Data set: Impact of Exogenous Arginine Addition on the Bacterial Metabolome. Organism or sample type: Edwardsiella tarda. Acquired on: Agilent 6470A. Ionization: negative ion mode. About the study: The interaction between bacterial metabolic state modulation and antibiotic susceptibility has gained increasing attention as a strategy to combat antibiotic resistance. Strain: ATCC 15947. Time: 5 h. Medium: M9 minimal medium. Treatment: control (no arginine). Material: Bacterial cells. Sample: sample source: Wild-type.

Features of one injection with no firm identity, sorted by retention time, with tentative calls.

Scan(spectrum_id=1, precursor_mz=494.2876, ce=40, rt_s=469, charge="1-", moz=np.array([78.9577,92.9602,112.9846,152.9954,225.1866,267.2361,290.9482,297.2426,314.2733,399.6785,494.2889]), intensity=np.array([39.3,12.3,25.2,33.3,15.5,13.0,10.4,100.0,10.2,10.7,34.2]), annotation=["O3P-","","","C3H6O5P-","C14H25O2-","","","C18H33O3-","","","precursor"])
Interpretation: Likely formula C23H46NO8P ([M-H]-, ion C23H45NO8P-). The spectrum may be mixed.

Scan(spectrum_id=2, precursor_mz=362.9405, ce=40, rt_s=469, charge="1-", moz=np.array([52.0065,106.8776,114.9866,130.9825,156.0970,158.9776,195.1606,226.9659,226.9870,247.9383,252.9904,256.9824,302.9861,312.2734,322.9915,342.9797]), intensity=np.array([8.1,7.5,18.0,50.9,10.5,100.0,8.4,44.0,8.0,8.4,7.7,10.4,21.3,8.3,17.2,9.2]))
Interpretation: Reads as inorganic or metal-containing ion.

Scan(spectrum_id=3, precursor_mz=293.1791, ce=40, rt_s=469, charge="1-", moz=np.array([65.9416,79.9561,80.9639,89.0231,92.9943,121.9959,218.1254,218.1521,221.1532,227.0376,236.1042,244.9824,252.9893,272.9960,293.1793]), intensity=np.array([1.9,32.7,7.5,3.8,3.0,1.9,6.2,14.0,2.6,1.9,3.6,2.4,5.5,5.5,100.0]), annotation=["","","HO3S-","C3H5O3-","","","","","C14H21O2- loss of H8O2S","","","","","","precursor"])
Interpretation: Likely formula C14H30O4S ([M-H]-, ion C14H29O4S-). The spectrum may be mixed.
Ranked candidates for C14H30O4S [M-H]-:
sodium-tetradecyl-sulfate, CCCCC(CC)CCC(CC(C)C)OS(=O)(=O)O (0.20)
1-hydroxytetradecane-1-sulfonic acid, CCCCCCCCCCCCCC(O)S(=O)(=O)O (0.05)
13-hydroxytetradecane-2-sulfonic acid, CC(O)CCCCCCCCCCC(C)S(=O)(=O)O (0.04)
Myristyl sulfate, CCCCCCCCCCCCCCOS(=O)(=O)O (0.04)
not listed (0.67)

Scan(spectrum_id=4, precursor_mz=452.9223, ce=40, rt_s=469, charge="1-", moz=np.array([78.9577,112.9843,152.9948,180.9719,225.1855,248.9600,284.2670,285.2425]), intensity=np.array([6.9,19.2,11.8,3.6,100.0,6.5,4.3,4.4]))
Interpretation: Probably not a sample metabolite as such: salt cluster ion, C7H7O14Na6-. The spectrum may be mixed.

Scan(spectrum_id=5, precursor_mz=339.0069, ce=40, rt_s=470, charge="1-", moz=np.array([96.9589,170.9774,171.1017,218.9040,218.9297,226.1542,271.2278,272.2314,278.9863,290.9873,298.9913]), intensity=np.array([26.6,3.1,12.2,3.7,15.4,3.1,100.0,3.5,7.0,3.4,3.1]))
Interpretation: Reads as inorganic or metal-containing ion. This scan alone may not settle the call. The spectrum may be mixed.

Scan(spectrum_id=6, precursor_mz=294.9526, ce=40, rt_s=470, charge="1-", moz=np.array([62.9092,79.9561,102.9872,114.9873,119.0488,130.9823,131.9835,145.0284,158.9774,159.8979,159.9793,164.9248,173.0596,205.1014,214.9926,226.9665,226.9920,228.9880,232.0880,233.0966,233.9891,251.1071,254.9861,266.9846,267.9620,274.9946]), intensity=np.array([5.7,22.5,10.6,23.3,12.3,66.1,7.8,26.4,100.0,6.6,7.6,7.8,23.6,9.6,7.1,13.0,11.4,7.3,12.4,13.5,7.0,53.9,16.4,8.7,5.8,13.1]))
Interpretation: Reads as inorganic or metal-containing ion. This scan alone may not settle the call. The spectrum may be mixed.

Scan(spectrum_id=7, precursor_mz=490.2186, ce=40, rt_s=471, charge="1-", moz=np.array([78.9578,140.0105,196.0372,225.1855,422.2310]), intensity=np.array([14.8,5.0,9.3,100.0,68.8]), annotation=["O3P-","","","C14H25O2-","C19H37NO7P- loss of CHNaO2"])
Interpretation: Tentatively the lipid LPE 14:1 (C19H38NO7P, [M-H+HCOONa]-). Another ion of the same compound would help confirm this.

Scan(spectrum_id=8, precursor_mz=451.2822, ce=40, rt_s=471, charge="1-", moz=np.array([78.9578,110.9841,167.0105,185.0218,254.2209,283.2287,283.2637,283.3005,284.2684,451.2834]), intensity=np.array([13.3,10.1,11.6,3.3,3.1,6.2,100.0,3.5,3.7,34.1]), annotation=["O3P-","CH4O4P-","C4H8O5P-","","","C17H31O3-","C18H35O2-","","","precursor"])
Interpretation: [M-H]- of C22H45O7P; probably CCCCCCCCCCCCCCCCCC(=O)OCC(O)COP(=O)(O)OC or a near isomer.
Ranked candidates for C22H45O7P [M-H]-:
CCCCCCCCCCCCCCCCCC(=O)OCC(O)COP(=O)(O)OC (0.70)
CCCCCCCCCCCCCCCCCC(=O)OC(CO)COP(=O)(O)OC (in silico) (0.03)
not listed (0.27)

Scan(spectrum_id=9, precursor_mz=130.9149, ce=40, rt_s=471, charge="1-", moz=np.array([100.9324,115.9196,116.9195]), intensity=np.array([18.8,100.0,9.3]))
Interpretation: Reads as inorganic or metal-containing ion. The spectrum may be mixed.

Scan(spectrum_id=10, precursor_mz=503.2371, ce=40, rt_s=471, charge="1-", moz=np.array([78.9578,106.0460,185.0215,199.1696,217.8692,217.8952,255.1898,264.9904,267.2005,267.2325,367.1902,435.1819,435.2522]), intensity=np.array([14.7,7.3,8.5,93.7,12.5,81.9,6.4,7.6,11.1,100.0,39.9,15.7,45.8]), annotation=["O3P-","","","C12H23O2-","","","","","","C17H31O2-","C16H32O7P-","","C21H40O7P- loss of CHNaO2"])
Interpretation: Probably LPA 18:1, C21H41O7P, as [M-H+HCOONa]-. Another ion of the same compound would help confirm this. The spectrum may be mixed.

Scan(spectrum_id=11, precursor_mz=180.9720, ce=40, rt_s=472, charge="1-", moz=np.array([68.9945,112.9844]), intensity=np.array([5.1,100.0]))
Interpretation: Reads as inorganic or metal-containing ion. This scan alone may not settle the call.

Scan(spectrum_id=12, precursor_mz=845.4709, ce=40, rt_s=473, charge="1-", moz=np.array([78.9578,140.0106,196.0371,225.1854,422.2308]), intensity=np.array([14.7,4.0,8.6,100.0,82.4]), annotation=["O3P-","C2H7NO4P-","C5H11NO5P-","C14H25O2-",""])
Interpretation: Best ion formula, uncertain: C38H75N2O14P2-. Another ion of the same compound would help confirm this.

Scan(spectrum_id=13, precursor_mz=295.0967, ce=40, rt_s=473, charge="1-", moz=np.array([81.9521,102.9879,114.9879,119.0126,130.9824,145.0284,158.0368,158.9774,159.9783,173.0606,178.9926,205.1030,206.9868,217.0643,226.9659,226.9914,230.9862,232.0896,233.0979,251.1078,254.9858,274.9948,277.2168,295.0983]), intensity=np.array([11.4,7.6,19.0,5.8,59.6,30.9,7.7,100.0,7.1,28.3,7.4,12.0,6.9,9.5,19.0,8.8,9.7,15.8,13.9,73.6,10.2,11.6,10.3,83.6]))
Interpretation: Best ion formula, uncertain: C18H15O4-. The spectrum may be mixed.

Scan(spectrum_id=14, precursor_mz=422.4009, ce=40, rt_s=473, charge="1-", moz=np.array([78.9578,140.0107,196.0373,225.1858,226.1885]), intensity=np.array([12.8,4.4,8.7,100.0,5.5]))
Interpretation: Formula candidates: C27H52NO2- (39% of fragment height). If right, neutral C27H53NO2, [M-H]-. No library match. The spectrum may be mixed.

Scan(spectrum_id=15, precursor_mz=478.2562, ce=40, rt_s=474, charge="1-", moz=np.array([59.0125,71.0491,78.9578,213.1854,214.0479,225.1865,237.2221,263.2010,263.9202,281.2118,282.2144,418.9905,478.2581]), intensity=np.array([4.0,12.8,14.1,11.7,10.8,5.0,18.7,7.4,4.9,100.0,4.2,5.2,19.2]), annotation=["","C4H7O-","O3P-","C13H25O2-","C5H13NO6P-","C14H25O2-","C16H29O-","C17H27O2-","","C17H29O3-","","","precursor"])
Interpretation: Probably PE 17:1, C22H42NO8P, as [M-H]-. This scan alone may not settle the call.

Scan(spectrum_id=16, precursor_mz=453.2613, ce=40, rt_s=474, charge="1-", moz=np.array([78.9579,112.9844,152.9948,180.9720,225.1855,226.1889,248.9601,285.2433]), intensity=np.array([6.0,60.0,13.0,9.5,100.0,3.2,21.1,17.6]), annotation=["O3P-","","C3H6O5P-","","C14H25O2-","","","C17H33O3-"])
Interpretation: Best ion formula, uncertain: C21H42O8P-. Another ion of the same compound would help confirm this. The spectrum may be mixed.

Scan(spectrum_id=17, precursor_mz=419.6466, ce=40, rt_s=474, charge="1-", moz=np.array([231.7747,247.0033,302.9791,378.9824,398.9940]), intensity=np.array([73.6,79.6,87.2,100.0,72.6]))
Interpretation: Reads as inorganic or metal-containing ion. The spectrum may be mixed.

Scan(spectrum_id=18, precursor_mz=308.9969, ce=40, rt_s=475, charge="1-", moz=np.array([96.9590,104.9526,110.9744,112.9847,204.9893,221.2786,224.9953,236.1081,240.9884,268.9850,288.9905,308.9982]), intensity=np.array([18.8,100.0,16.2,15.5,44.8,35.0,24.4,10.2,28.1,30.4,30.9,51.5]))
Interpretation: Best ion formula, uncertain: C12H3F6O3-. The spectrum may be mixed.

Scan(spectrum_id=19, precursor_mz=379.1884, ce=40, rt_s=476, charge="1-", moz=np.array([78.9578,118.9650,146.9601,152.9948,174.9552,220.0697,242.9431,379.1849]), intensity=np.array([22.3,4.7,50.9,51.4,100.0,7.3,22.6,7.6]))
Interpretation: Ion formula C17H32O7P-; adduct and structure open. Some main peaks are unassigned, so the spectrum may be mixed. The spectrum may be mixed.
